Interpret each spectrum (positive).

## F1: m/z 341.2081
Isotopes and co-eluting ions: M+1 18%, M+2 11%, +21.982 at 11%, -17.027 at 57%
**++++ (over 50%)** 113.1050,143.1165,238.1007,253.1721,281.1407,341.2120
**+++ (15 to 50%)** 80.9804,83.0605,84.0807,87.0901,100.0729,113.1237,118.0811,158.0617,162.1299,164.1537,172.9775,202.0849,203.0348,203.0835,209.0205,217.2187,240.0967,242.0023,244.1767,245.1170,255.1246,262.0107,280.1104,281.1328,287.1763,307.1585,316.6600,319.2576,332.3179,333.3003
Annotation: Precursor loses 3 H2O to 287.1763. Observed at 13.8 min. Collision energy 15.

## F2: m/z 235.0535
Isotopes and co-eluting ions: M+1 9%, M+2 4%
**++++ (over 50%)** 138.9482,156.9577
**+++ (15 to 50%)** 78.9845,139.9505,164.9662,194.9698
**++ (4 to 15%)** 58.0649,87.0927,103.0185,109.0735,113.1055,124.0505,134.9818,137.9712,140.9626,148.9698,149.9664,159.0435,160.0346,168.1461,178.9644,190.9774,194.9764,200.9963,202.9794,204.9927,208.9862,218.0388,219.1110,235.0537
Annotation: Not annotated. Observed at 13.7 min. Collision energy 15.

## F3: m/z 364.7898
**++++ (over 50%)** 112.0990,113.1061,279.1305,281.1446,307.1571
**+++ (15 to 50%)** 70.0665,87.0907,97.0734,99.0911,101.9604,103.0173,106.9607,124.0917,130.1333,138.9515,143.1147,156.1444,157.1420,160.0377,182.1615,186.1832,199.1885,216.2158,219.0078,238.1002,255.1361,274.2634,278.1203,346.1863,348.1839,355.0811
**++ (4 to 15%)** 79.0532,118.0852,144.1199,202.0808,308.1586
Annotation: Unassigned. The spectrum may be mixed. Observed at 13.8 min. Collision energy 15.

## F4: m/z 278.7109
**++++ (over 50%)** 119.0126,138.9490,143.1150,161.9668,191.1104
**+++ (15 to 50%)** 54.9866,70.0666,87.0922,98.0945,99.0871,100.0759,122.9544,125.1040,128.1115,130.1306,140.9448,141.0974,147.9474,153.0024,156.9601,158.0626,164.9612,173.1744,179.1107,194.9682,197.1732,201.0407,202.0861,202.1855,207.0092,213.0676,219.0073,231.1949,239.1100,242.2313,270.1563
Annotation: Not annotated. The spectrum may be mixed. Observed at 13.7 min. Collision energy 15.

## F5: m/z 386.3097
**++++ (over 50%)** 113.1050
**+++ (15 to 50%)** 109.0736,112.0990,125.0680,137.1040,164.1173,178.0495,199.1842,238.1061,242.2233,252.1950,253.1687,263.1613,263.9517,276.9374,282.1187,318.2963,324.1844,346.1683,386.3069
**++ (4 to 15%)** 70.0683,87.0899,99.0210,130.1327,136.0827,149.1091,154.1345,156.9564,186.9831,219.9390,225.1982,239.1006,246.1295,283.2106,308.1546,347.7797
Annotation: Not annotated. The spectrum may be mixed. Observed at 13.7 min. Collision energy 15.

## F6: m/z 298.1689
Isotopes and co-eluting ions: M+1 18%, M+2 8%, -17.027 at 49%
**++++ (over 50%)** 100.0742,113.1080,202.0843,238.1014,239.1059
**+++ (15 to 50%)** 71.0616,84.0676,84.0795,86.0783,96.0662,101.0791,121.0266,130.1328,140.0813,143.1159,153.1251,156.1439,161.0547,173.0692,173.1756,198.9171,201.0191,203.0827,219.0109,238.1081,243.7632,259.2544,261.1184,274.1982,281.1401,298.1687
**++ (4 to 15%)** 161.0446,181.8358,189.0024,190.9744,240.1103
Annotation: Precursor loses NH3 to 281.1401. Observed at 13.7 min. Collision energy 15.

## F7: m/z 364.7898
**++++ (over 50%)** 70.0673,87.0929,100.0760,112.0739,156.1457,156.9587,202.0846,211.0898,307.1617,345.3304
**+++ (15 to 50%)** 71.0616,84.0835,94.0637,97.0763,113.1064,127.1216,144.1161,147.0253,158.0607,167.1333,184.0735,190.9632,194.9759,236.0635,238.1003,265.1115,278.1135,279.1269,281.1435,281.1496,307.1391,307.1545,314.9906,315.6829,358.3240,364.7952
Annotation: Unassigned. The spectrum may be mixed. Observed at 13.8 min. Collision energy 15.

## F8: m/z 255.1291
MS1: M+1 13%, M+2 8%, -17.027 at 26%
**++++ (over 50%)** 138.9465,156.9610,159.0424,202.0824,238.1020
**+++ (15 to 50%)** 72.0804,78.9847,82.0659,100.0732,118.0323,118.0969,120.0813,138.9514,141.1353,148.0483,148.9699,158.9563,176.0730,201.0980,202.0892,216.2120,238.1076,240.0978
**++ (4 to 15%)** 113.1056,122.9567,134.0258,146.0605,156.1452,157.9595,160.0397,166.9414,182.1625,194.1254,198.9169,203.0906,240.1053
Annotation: Precursor loses NH3 to 238.1020, 3 H2O to 201.0980. Observed at 13.8 min. Collision energy 15.

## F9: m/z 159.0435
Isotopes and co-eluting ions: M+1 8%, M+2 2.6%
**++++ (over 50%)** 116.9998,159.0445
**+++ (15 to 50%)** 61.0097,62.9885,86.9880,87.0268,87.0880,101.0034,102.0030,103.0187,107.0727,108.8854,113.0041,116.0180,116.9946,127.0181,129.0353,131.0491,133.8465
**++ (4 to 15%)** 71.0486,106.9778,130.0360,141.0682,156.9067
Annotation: Precursor loses CO to 131.0491, CH4O to 127.0181. Observed at 13.7 min. Collision energy 15.

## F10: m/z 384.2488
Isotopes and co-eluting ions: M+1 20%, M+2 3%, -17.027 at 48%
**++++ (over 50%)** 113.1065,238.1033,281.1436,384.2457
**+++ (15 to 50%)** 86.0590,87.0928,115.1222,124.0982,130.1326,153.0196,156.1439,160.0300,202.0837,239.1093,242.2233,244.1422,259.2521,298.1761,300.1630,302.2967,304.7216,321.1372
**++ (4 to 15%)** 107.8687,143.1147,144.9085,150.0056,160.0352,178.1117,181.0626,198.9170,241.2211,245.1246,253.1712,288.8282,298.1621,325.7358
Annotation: No confident match or formula. Observed at 13.7 min. Collision energy 15.

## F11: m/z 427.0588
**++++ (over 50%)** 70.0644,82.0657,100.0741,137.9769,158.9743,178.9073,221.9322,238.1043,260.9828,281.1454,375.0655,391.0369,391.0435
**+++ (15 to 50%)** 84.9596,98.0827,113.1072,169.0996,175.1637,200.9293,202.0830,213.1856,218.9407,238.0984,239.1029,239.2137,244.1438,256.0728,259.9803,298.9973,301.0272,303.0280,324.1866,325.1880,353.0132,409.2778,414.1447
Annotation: Precursor loses 2 H2O to 391.0369. The spectrum may be mixed. Observed at 13.8 min. Collision energy 15.

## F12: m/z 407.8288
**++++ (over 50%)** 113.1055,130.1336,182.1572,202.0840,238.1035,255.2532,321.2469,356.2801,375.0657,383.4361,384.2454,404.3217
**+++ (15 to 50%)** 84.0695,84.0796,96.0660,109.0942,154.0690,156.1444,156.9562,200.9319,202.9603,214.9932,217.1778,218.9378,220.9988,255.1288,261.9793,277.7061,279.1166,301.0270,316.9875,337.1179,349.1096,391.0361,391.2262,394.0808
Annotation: Not annotated. The spectrum may be mixed. Observed at 13.8 min. Collision energy 15.

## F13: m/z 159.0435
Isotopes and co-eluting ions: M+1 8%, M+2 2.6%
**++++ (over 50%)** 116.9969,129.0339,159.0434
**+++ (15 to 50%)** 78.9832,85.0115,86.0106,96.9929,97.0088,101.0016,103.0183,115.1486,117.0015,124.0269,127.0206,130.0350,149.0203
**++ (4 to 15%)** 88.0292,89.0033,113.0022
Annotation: Precursor loses CH2O to 129.0339, C3H6 to 116.9969, C2H6O to 113.0022. Observed at 13.7 min. Collision energy 15.

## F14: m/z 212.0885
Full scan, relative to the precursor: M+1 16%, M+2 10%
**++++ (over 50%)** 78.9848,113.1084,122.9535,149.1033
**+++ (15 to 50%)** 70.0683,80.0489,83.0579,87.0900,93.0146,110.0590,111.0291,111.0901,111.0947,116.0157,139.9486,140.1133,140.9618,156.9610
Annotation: No annotation. Observed at 13.7 min. Collision energy 15.

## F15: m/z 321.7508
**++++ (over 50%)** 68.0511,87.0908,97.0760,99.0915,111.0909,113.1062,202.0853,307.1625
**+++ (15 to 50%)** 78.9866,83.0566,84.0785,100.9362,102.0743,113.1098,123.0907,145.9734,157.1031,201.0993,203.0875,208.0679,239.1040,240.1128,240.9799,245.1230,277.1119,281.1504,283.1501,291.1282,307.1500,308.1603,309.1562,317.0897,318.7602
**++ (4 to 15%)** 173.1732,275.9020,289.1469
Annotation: No annotation. The spectrum may be mixed. Observed at 13.7 min. Collision energy 15.

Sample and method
Instrument: Waters SYNAPT G2-S
